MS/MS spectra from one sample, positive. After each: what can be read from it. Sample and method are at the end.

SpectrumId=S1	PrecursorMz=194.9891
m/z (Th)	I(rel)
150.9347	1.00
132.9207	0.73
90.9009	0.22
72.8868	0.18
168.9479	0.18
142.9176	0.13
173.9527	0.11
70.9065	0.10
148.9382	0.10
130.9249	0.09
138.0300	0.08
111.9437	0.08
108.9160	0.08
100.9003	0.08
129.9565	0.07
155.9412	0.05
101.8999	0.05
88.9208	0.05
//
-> Reads as inorganic or metal-containing ion. It comes off at 0.1 min.

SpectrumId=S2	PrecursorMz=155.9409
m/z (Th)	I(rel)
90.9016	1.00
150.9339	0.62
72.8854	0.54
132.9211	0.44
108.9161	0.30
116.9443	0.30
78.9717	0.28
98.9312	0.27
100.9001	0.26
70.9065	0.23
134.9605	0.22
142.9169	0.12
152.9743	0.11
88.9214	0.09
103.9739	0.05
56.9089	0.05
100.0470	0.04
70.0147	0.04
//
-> Reads as inorganic or metal-containing ion. It comes off at 0.2 min.

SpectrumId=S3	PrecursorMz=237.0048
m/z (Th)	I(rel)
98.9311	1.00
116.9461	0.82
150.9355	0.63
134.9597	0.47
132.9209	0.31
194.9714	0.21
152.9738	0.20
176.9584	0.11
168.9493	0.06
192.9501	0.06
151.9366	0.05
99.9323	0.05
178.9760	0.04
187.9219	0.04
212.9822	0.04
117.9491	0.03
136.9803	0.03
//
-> Reads as inorganic or metal-containing ion. It comes off at 0.2 min.

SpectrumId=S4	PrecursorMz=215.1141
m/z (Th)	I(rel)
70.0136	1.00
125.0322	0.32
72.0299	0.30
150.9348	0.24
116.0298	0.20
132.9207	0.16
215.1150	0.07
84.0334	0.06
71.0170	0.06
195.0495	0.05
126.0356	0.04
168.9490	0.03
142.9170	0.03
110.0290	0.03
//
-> Reads as inorganic or metal-containing ion. This scan alone may not settle the call. It comes off at 0.4 min.

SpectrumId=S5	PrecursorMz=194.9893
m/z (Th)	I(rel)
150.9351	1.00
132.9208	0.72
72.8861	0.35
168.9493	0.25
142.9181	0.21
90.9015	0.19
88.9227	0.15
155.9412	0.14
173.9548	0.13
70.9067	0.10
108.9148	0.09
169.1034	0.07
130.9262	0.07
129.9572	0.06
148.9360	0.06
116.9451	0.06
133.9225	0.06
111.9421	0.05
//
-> Reads as inorganic or metal-containing ion. It comes off at 1.1 min.

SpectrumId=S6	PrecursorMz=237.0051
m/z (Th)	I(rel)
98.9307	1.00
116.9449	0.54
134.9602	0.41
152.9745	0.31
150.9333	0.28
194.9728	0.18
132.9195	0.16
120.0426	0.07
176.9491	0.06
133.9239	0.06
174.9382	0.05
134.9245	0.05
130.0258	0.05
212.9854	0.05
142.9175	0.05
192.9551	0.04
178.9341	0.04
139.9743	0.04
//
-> Reads as inorganic or metal-containing ion. It comes off at 1.5 min.

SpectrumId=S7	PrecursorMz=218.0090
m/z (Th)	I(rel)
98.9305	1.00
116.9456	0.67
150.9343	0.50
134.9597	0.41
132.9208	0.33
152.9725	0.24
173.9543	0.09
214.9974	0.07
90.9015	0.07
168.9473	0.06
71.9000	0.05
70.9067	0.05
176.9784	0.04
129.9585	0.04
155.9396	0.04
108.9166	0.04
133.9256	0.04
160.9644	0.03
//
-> Reads as inorganic or metal-containing ion. It comes off at 1.7 min.

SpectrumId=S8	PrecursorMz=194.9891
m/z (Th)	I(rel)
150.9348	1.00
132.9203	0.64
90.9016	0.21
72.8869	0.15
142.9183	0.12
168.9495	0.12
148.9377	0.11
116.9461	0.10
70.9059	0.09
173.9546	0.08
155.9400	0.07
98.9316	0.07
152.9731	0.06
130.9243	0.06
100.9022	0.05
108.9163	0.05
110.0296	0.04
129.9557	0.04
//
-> Reads as inorganic or metal-containing ion. It comes off at 1.9 min.

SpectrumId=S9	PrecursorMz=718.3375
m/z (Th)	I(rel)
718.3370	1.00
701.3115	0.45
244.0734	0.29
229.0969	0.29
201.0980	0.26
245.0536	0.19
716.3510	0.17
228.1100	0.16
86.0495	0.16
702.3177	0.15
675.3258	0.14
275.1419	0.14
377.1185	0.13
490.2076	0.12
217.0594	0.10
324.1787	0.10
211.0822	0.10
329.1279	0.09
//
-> Mass differences fit NH3 to 701.3115, HNCO to 675.3258. It comes off at 2.3 min.

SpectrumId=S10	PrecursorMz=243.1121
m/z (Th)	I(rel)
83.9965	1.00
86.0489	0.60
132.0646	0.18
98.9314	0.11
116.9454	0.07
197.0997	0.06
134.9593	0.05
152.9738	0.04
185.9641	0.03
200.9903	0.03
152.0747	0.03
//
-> Candidate ion formulas, none certain: C14H15N2O2+ (score 0.29, explains 36%). It comes off at 2.5 min.

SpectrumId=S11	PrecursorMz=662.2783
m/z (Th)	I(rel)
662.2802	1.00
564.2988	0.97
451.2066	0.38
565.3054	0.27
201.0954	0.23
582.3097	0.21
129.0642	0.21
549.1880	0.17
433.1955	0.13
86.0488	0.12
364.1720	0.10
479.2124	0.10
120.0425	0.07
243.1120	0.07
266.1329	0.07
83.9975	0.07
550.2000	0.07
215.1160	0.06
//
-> Mass differences fit HPO3 to 582.3097, H3PO4 to 564.2988. It comes off at 2.8 min.

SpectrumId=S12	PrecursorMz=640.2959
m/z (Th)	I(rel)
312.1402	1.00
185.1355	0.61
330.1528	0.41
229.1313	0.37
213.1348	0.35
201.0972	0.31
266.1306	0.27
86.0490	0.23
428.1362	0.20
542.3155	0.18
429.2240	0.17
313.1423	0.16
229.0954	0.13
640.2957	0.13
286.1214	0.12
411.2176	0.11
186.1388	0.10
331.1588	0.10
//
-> Mass differences fit H3PO4 to 542.3155. It comes off at 2.8 min.

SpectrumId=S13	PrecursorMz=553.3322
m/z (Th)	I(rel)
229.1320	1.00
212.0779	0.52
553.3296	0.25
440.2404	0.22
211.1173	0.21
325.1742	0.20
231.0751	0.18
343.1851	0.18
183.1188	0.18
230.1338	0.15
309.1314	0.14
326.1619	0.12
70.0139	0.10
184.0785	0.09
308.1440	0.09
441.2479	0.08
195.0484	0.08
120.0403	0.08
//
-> Unknown. It comes off at 2.9 min.

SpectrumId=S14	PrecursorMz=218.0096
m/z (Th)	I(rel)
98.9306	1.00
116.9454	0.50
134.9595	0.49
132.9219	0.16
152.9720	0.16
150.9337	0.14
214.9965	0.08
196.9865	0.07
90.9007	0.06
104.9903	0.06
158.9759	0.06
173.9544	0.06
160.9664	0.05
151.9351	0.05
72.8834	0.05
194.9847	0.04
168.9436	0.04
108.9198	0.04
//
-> Reads as inorganic or metal-containing ion. It comes off at 3.0 min.

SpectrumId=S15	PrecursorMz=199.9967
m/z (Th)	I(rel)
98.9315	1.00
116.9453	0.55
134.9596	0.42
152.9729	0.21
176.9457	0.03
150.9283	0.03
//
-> Reads as inorganic or metal-containing ion. It comes off at 3.8 min.

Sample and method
Source: Paenibacillus peoriae
Instrument: impact HD
Extract: water
Strain: DSM 8320
Setting: growth temperature 30 C
Medium: DSMZ medium 830
Data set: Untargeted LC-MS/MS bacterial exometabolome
